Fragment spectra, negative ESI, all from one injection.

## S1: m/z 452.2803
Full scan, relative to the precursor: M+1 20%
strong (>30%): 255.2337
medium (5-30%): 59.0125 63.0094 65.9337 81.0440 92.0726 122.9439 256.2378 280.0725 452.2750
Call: C21H43NO7P-; most likely C21H44NO7P as [M-H]-. No structure assigned. (p = 0.94). Retention 466 s. CE 24.
Peak formulas, by exact mass: 452.2750 precursor; 255.2337 C16H31O2-; 92.0726 C3H10NO2-; 63.0094 CH3O3-

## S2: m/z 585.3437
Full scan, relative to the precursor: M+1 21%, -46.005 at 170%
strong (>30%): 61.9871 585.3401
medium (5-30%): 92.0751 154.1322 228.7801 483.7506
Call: Tentative composition C27H54O11P-. Another ion of the same compound would help confirm this. Retention 479 s. CE 24.

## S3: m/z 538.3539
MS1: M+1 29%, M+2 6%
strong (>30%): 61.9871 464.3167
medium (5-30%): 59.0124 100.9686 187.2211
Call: Tentative composition C26H53NO8P-. Retention 485 s. CE 24.

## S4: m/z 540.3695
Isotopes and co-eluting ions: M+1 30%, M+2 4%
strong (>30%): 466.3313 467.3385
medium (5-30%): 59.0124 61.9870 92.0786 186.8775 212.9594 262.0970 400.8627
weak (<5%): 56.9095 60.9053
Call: Tentative formulas, best first: C26H55NO8P- (score 0.81, explains 48%). Retention 492 s. CE 24.

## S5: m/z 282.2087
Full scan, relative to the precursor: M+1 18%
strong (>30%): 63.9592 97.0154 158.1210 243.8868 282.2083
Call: Tentative composition C16H28NO3-. This scan alone may not settle the call. Retention 531 s. CE 24.

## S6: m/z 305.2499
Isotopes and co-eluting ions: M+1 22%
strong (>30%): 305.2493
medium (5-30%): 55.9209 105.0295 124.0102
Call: Tentative composition C20H33O2-. Retention 542 s. CE 24.

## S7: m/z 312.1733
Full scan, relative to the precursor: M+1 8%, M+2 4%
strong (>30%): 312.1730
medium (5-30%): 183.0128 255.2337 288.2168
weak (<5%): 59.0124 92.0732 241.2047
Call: Tentative composition C17H27O3S-. What was isolated is the M+1 isotope of that ion. Retention 548 s. CE 24.

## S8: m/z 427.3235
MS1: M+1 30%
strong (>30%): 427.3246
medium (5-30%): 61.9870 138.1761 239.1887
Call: Tentative composition C28H43O3-. Retention 556 s. CE 24.

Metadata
Species: Homo sapiens
Instrument: Thermo Q Exactive Orbitrap
Study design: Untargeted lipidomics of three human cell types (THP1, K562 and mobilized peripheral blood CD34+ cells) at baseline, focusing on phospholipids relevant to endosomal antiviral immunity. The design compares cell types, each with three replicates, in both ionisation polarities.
Genotype: IFITM3 overexpression
Strain: THP1
Material: cultured cells
Sample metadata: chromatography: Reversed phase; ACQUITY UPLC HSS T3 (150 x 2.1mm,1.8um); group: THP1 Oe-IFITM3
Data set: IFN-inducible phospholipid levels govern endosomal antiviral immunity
